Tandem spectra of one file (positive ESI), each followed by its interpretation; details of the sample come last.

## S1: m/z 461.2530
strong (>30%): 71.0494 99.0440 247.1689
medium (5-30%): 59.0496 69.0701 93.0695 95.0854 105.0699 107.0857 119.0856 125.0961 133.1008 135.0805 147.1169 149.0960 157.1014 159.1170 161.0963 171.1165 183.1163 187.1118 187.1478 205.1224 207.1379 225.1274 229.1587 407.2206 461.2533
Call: Likely formula C26H36O7 ([M+H]+, ion C26H37O7+). (p = 0.75). Elutes at 4.0 min.
Peaks: 59.0496: C3H7O+; 69.0701: C5H9+; 71.0494: C4H7O+; 93.0695: C7H9+; 95.0854: C7H11+; 99.0440: C5H7O2+; 105.0699: C8H9+; 107.0857: C8H11+; 119.0856: C9H11+; 125.0961: C8H13O+; 133.1008: C10H13+; 135.0805: C9H11O+; 147.1169: C11H15+; 149.0960: C10H13O+; 157.1014: C12H13+; 159.1170: C12H15+; 161.0963: C11H13O+; 171.1165: C13H15+; 183.1163: C14H15+; 187.1118: C13H15O+; 187.1478: C14H19+; 205.1224: C13H17O2+; 207.1379: C13H19O2+; 225.1274: C16H17O+; 229.1587: C16H21O+; 247.1689: C16H23O2+; 407.2206: C26H31O4+ loss of 3 H2O; 461.2533: C26H37O7+ precursor

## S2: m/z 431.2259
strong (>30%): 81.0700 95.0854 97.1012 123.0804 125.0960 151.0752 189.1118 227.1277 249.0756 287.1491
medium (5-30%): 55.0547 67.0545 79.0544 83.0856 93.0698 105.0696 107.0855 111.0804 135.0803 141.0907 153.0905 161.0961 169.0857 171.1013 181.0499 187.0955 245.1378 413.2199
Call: Ion formula probably C21H35O9+. Elutes at 4.0 min.
Peaks: 55.0547: C4H7+; 67.0545: C5H7+; 79.0544: C6H7+; 81.0700: C6H9+; 83.0856: C6H11+; 93.0698: C7H9+; 95.0854: C7H11+; 97.1012: C7H13+; 105.0696: C8H9+; 107.0855: C8H11+; 111.0804: C7H11O+; 123.0804: C8H11O+; 125.0960: C8H13O+; 135.0803: C9H11O+; 141.0907: C8H13O2+; 151.0752: C9H11O2+; 153.0905: C9H13O2+; 161.0961: C11H13O+; 169.0857: C9H13O3+; 171.1013: C9H15O3+; 181.0499: C9H9O4+; 187.0955: C9H15O4+; 189.1118: C9H17O4+; 227.1277: C12H19O4+; 245.1378: C12H21O5+ loss of C9H14O4; 287.1491: C14H23O6+ loss of C7H12O3

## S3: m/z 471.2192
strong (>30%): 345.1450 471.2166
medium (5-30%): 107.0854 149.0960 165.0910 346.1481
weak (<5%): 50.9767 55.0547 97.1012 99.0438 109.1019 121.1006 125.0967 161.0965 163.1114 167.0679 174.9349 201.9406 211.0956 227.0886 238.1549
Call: Fragments with one fitting formula: 165.0910 C10H13O2+, 163.1114 C11H15O+, 149.0960 C10H13O+, 121.1006 C9H13+, 107.0854 C8H11+, 99.0438 C5H7O2+, 97.1012 C7H13+, 55.0547 C4H7+. Elutes at 4.0 min.

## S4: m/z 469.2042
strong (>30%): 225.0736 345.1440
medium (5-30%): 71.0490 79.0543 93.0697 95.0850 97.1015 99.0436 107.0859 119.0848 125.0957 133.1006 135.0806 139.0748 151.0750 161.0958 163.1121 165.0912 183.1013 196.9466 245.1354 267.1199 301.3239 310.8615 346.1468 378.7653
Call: Fragments with one fitting formula: 165.0912 C10H13O2+, 163.1121 C11H15O+, 135.0806 C9H11O+, 133.1006 C10H13+, 125.0957 C8H13O+, 119.0848 C9H11+, 107.0859 C8H11+, 99.0436 C5H7O2+, 97.1015 C7H13+, 95.0850 C7H11+, 93.0697 C7H9+, 79.0543 C6H7+, 71.0490 C4H7O+. Elutes at 4.0 min.

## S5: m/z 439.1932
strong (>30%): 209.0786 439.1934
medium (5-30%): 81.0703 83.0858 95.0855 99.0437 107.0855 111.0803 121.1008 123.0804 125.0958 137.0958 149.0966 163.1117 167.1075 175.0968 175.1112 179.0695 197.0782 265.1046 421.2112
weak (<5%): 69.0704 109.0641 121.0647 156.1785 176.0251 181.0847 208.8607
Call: Likely formula C20H32O9 ([M+Na]+, ion C20H32NaO9+). (p = 0.90). Elutes at 4.0 min.
Peaks: 69.0704: C5H9+; 81.0703: C6H9+; 83.0858: C6H11+; 95.0855: C7H11+; 99.0437: C5H7O2+; 107.0855: C8H11+; 109.0641: C7H9O+; 111.0803: C7H11O+; 121.0647: C8H9O+; 121.1008: C9H13+; 123.0804: C8H11O+; 125.0958: C8H13O+; 137.0958: C9H13O+; 149.0966: C10H13O+; 163.1117: C11H15O+; 167.1075: C10H15O2+; 175.0968: C8H15O4+; 175.1112: C12H15O+; 179.0695: C10H11O3+; 197.0782: C8H14NaO4+; 209.0786: C9H14NaO4+; 265.1046: C12H18NaO5+ loss of C8H14O4; 439.1934: C20H32NaO9+ precursor

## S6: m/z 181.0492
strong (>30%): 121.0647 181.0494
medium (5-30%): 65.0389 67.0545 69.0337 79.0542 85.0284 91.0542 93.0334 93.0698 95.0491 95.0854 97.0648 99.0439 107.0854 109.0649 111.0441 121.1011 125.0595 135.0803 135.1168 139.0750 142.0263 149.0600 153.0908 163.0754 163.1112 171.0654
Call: Likely Syringic acid, COc1cc(C(=O)O)cc(OC)c1O or a close isomer (C9H10O5, [M+H-H2O]+). (p = 0.81). Elutes at 4.0 min.
Possible structures for C9H10O5 [M+H-H2O]+ (probability): Syringic acid, COc1cc(C(=O)O)cc(OC)c1O (25%); 3-Hydroxy-4,5-dimethoxybenzoic acid, COc1cc(C(=O)O)cc(O)c1OC (4%); something else (71%)
Peaks: 65.0389: C5H5+ loss of C4H4O4; 67.0545: C5H7+ loss of C4H2O4; 69.0337: C4H5O+ loss of C5H4O3; 79.0542: C6H7+ loss of C3H2O4; 85.0284: C4H5O2+ loss of C5H4O2; 91.0542: C7H7+ loss of C2H2O4; 93.0334: C6H5O+ loss of C3H4O3; 93.0698: C7H9+ loss of C2O4; 95.0491: C6H7O+ loss of C3H2O3; 97.0648: C6H9O+ loss of C3O3; 99.0439: C5H7O2+ loss of C4H2O2; 109.0649: C7H9O+ loss of C2O3; 111.0441: C6H7O2+ loss of C3H2O2; 125.0595: C7H9O2+ loss of C2O2; 142.0263: C6H6O4+•; 181.0494: C9H9O4+ precursor

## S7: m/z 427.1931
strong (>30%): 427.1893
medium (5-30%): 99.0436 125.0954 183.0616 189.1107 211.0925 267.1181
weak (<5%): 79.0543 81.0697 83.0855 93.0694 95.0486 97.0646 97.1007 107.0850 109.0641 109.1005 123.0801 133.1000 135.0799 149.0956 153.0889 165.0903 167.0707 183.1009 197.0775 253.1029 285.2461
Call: Fragments with one fitting formula: 167.0707 C9H11O3+, 149.0956 C10H13O+, 123.0801 C8H11O+, 109.1005 C8H13+, 107.0850 C8H11+, 99.0436 C5H7O2+, 97.1007 C7H13+, 97.0646 C6H9O+, 93.0694 C7H9+, 83.0855 C6H11+, 81.0697 C6H9+, 79.0543 C6H7+. Elutes at 4.1 min.

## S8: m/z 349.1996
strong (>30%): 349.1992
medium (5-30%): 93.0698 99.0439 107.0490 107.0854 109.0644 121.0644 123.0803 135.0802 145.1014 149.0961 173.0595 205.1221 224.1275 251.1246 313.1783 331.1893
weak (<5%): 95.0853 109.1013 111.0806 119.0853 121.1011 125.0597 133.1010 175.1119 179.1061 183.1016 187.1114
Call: Ion formula probably C20H29O5+. This scan alone may not settle the call. (p = 0.78). Elutes at 4.1 min.
Peaks: 93.0698: C7H9+; 95.0853: C7H11+; 99.0439: C5H7O2+; 107.0490: C7H7O+; 107.0854: C8H11+; 109.0644: C7H9O+; 109.1013: C8H13+; 111.0806: C7H11O+; 119.0853: C9H11+; 121.0644: C8H9O+; 121.1011: C9H13+; 123.0803: C8H11O+; 125.0597: C7H9O2+; 133.1010: C10H13+; 135.0802: C9H11O+; 145.1014: C11H13+; 149.0961: C10H13O+; 173.0595: C11H9O2+ loss of C9H20O3; 175.1119: C12H15O+ loss of C8H14O4; 179.1061: C11H15O2+ loss of C9H14O3; 183.1016: C10H15O3+ loss of C10H14O2; 187.1114: C13H15O+ loss of C7H14O4; 205.1221: C13H17O2+ loss of C7H12O3; 313.1783: C20H25O3+ loss of 2 H2O; 331.1893: C20H27O4+ loss of H2O; 349.1992: C20H29O5+ precursor

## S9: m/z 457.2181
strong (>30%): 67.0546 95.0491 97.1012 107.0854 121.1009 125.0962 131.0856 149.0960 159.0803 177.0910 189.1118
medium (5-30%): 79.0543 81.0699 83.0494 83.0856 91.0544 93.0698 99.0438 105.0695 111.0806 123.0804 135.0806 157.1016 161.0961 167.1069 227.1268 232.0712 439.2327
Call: Tentative formulas, best first: C19H38O10P+ (100% of fragment height); C21H33N2O9+ (97% of fragment height). The first would be C19H37O10P as [M+H]+. Under C19H38O10P+: peaks explained: 227.1268 C12H19O4+, 189.1118 C9H17O4+, 177.0910 C11H13O2+, 167.1069 C10H15O2+, 161.0961 C11H13O+, 159.0803 C11H11O+, 157.1016 C12H13+, 149.0960 C10H13O+, 135.0806 C9H11O+, 131.0856 C10H11+, 125.0962 C8H13O+, 123.0804 C8H11O+, 121.1009 C9H13+, 111.0806 C7H11O+, 107.0854 C8H11+, 105.0695 C8H9+, 99.0438 C5H7O2+, 97.1012 C7H13+, 95.0491 C6H7O+, 93.0698 C7H9+, 91.0544 C7H7+, 83.0856 C6H11+, 83.0494 C5H7O+, 81.0699 C6H9+, 79.0543 C6H7+, 67.0546 C5H7+. Elutes at 4.1 min.

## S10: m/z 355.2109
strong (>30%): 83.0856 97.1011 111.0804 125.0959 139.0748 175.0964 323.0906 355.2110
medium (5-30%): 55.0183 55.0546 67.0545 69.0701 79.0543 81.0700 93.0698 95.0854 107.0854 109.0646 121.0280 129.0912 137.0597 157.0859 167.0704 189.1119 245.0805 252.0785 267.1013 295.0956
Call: Ion formula probably C19H31O6+. (p = 0.88). Elutes at 4.1 min.
Peaks: 55.0183: C3H3O+; 55.0546: C4H7+; 67.0545: C5H7+; 69.0701: C5H9+; 79.0543: C6H7+; 81.0700: C6H9+; 83.0856: C6H11+; 93.0698: C7H9+; 95.0854: C7H11+; 97.1011: C7H13+; 107.0854: C8H11+; 109.0646: C7H9O+; 111.0804: C7H11O+; 121.0280: C7H5O2+; 125.0959: C8H13O+; 129.0912: C7H13O2+; 137.0597: C8H9O2+; 139.0748: C8H11O2+; 157.0859: C8H13O3+ loss of C11H18O3; 167.0704: C9H11O3+ loss of C10H20O3; 175.0964: C8H15O4+ loss of C11H16O2; 189.1119: C9H17O4+ loss of C10H14O2; 355.2110: C19H31O6+ precursor

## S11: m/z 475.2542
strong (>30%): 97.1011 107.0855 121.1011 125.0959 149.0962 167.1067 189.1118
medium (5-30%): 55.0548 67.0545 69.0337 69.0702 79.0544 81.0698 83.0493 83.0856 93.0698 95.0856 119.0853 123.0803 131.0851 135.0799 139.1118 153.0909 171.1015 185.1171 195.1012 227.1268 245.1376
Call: Fragments with one fitting formula: 171.1015 C9H15O3+, 167.1067 C10H15O2+, 149.0962 C10H13O+, 139.1118 C9H15O+, 135.0799 C9H11O+, 131.0851 C10H11+, 125.0959 C8H13O+, 123.0803 C8H11O+, 121.1011 C9H13+, 119.0853 C9H11+, 107.0855 C8H11+, 97.1011 C7H13+, 95.0856 C7H11+, 93.0698 C7H9+, 83.0856 C6H11+, 83.0493 C5H7O+, 81.0698 C6H9+, 79.0544 C6H7+, 69.0702 C5H9+, 69.0337 C4H5O+, 67.0545 C5H7+, 55.0548 C4H7+. Tentative formulas, best first: C23H39O10+ (100% of fragment height); C24H35N4O6+ (100% of fragment height). Elutes at 4.1 min.

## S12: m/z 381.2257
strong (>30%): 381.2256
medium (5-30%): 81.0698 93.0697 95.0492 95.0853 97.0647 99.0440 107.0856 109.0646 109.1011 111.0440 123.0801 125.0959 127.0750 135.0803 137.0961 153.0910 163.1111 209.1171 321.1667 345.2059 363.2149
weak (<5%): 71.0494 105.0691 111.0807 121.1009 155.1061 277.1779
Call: Ion formula probably C21H33O6+. (p = 0.68). Elutes at 4.2 min.
Peaks: 71.0494: C4H7O+; 81.0698: C6H9+; 93.0697: C7H9+; 95.0492: C6H7O+; 95.0853: C7H11+; 97.0647: C6H9O+; 99.0440: C5H7O2+; 105.0691: C8H9+; 107.0856: C8H11+; 109.0646: C7H9O+; 109.1011: C8H13+; 111.0440: C6H7O2+; 111.0807: C7H11O+; 121.1009: C9H13+; 123.0801: C8H11O+; 125.0959: C8H13O+; 127.0750: C7H11O2+; 135.0803: C9H11O+; 137.0961: C9H13O+; 153.0910: C9H13O2+; 155.1061: C9H15O2+; 163.1111: C11H15O+; 209.1171: C12H17O3+ loss of C9H16O3; 345.2059: C21H29O4+ loss of 2 H2O; 363.2149: C21H31O5+ loss of H2O; 381.2256: C21H33O6+ precursor

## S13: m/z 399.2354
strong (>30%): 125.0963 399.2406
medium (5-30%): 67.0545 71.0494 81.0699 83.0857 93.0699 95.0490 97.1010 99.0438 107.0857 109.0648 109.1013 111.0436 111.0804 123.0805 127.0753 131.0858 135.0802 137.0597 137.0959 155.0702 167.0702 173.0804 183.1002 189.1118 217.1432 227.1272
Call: Fragments with one fitting formula: 155.0702 C8H11O3+, 137.0959 C9H13O+, 137.0597 C8H9O2+, 135.0802 C9H11O+, 131.0858 C10H11+, 127.0753 C7H11O2+, 125.0963 C8H13O+, 123.0805 C8H11O+, 111.0804 C7H11O+, 111.0436 C6H7O2+, 109.1013 C8H13+, 109.0648 C7H9O+, 107.0857 C8H11+, 99.0438 C5H7O2+, 97.1010 C7H13+, 95.0490 C6H7O+, 93.0699 C7H9+, 83.0857 C6H11+, 81.0699 C6H9+, 71.0494 C4H7O+, 67.0545 C5H7+. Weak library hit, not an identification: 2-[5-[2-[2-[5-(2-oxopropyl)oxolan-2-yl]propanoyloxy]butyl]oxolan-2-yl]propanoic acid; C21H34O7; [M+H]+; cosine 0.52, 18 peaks. Elutes at 4.2 min.

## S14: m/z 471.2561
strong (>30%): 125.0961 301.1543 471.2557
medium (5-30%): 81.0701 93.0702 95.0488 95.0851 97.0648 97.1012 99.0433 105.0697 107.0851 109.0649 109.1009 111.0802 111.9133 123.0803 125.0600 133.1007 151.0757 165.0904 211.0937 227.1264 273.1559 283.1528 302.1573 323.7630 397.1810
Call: Ion formula probably C20H35N6O7+. The call may need more than this one scan. (p = 0.57). Elutes at 4.2 min.
Peaks: 81.0701: C6H9+; 93.0702: C7H9+; 95.0488: C6H7O+; 95.0851: C7H11+; 97.0648: C6H9O+; 97.1012: C7H13+; 99.0433: C5H7O2+; 105.0697: C8H9+; 107.0851: C8H11+; 109.0649: C7H9O+; 109.1009: C8H13+; 111.0802: C7H11O+; 123.0803: C8H11O+; 125.0600: C7H9O2+; 125.0961: C8H13O+; 133.1007: C10H13+; 151.0757: C9H11O2+; 165.0904: C10H13O2+; 211.0937: C7H11N6O2+; 227.1264: C10H17N3O3+•; 273.1559: C11H21N4O4+ loss of C9H14N2O3; 283.1528: C15H23O5+ loss of C5H12N6O2; 301.1543: C17H21N2O3+ loss of C3H14N4O4; 471.2557: C20H35N6O7+ precursor

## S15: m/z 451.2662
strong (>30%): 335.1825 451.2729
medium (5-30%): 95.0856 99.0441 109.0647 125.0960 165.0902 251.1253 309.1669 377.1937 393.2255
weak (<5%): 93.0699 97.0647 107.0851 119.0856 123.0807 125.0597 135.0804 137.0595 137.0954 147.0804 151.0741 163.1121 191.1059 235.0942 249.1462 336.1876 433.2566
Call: Fragments with one fitting formula: 125.0960 C8H13O+, 123.0807 C8H11O+, 109.0647 C7H9O+, 107.0851 C8H11+, 99.0441 C5H7O2+, 95.0856 C7H11+, 93.0699 C7H9+. Tentative formulas, best first: C23H40NaO7+ (92% of fragment height). Elutes at 4.2 min.

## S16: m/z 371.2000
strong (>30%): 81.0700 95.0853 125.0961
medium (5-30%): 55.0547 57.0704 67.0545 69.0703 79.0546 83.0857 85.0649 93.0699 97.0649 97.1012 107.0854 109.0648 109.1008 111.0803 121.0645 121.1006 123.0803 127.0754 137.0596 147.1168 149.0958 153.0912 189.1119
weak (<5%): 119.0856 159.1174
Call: Tentative formulas, best first: C26H27O2+ (95% of fragment height); C18H31N2O4S+ (100% of fragment height). Under C26H27O2+: fragment formulas: 159.1174 C12H15+, 153.0912 C9H13O2+, 149.0958 C10H13O+, 147.1168 C11H15+, 137.0596 C8H9O2+, 127.0754 C7H11O2+, 125.0961 C8H13O+, 123.0803 C8H11O+, 121.1006 C9H13+, 121.0645 C8H9O+, 119.0856 C9H11+, 111.0803 C7H11O+, 109.1008 C8H13+, 109.0648 C7H9O+, 107.0854 C8H11+, 97.1012 C7H13+, 97.0649 C6H9O+, 95.0853 C7H11+, 93.0699 C7H9+, 85.0649 C5H9O+, 83.0857 C6H11+, 81.0700 C6H9+, 79.0546 C6H7+, 69.0703 C5H9+, 67.0545 C5H7+, 57.0704 C4H9+, 55.0547 C4H7+. Elutes at 4.3 min.

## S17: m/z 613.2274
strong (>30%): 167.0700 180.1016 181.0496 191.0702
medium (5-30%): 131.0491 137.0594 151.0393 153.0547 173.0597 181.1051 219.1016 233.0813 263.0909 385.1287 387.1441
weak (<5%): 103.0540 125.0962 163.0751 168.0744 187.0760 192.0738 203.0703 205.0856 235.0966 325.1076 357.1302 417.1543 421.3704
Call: Likely formula C32H36O12 ([M+H]+, ion C32H37O12+). Likely class: Furanoid lignans. (p = 0.84). Elutes at 4.3 min.
Peaks: 131.0491: C9H7O+; 137.0594: C8H9O2+; 151.0393: C8H7O3+; 153.0547: C8H9O3+; 163.0751: C10H11O2+; 167.0700: C9H11O3+; 173.0597: C11H9O2+; 181.0496: C9H9O4+; 187.0760: C12H11O2+; 191.0702: C11H11O3+; 219.1016: C13H15O3+; 233.0813: C13H13O4+; 235.0966: C13H15O4+; 263.0909: C14H15O5+; 385.1287: C21H21O7+; 387.1441: C21H23O7+; 417.1543: C22H25O8+ loss of C10H12O4

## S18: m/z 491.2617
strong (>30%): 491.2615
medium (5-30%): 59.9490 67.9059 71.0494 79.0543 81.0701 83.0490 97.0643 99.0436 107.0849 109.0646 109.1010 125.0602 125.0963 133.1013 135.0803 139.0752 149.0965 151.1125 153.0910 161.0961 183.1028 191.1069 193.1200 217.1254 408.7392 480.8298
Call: Fragments with one fitting formula: 153.0910 C9H13O2+, 149.0965 C10H13O+, 135.0803 C9H11O+, 133.1013 C10H13+, 125.0963 C8H13O+, 125.0602 C7H9O2+, 109.1010 C8H13+, 109.0646 C7H9O+, 107.0849 C8H11+, 99.0436 C5H7O2+, 97.0643 C6H9O+, 83.0490 C5H7O+, 81.0701 C6H9+, 79.0543 C6H7+, 71.0494 C4H7O+. Tentative formulas, best first: C27H39O8+ (87% of fragment height). Elutes at 4.3 min.

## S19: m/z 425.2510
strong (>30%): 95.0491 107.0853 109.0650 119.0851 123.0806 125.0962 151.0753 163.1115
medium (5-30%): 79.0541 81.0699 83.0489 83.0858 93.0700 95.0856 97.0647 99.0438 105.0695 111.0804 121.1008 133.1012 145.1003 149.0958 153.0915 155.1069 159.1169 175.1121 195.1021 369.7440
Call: Fragments with one fitting formula: 163.1115 C11H15O+, 159.1169 C12H15+, 155.1069 C9H15O2+, 149.0958 C10H13O+, 133.1012 C10H13+, 125.0962 C8H13O+, 123.0806 C8H11O+, 121.1008 C9H13+, 119.0851 C9H11+, 111.0804 C7H11O+, 109.0650 C7H9O+, 107.0853 C8H11+, 105.0695 C8H9+, 99.0438 C5H7O2+, 97.0647 C6H9O+, 95.0856 C7H11+, 95.0491 C6H7O+, 93.0700 C7H9+, 83.0858 C6H11+, 83.0489 C5H7O+, 81.0699 C6H9+, 79.0541 C6H7+. Tentative formulas, best first: C23H37O7+ (91% of fragment height). Elutes at 4.3 min.

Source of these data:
Species: Homo sapiens
Mass spectrometer: Q Exactive
Preparation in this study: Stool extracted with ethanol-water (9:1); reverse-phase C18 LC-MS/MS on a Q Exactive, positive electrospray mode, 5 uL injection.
Treatment: sleep restriction/sleep loss
Method: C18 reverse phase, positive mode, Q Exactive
Extract: ethanol-water (9:1)
Time: visit 2
Material: stool
Dataset: ONR Primary - Stool
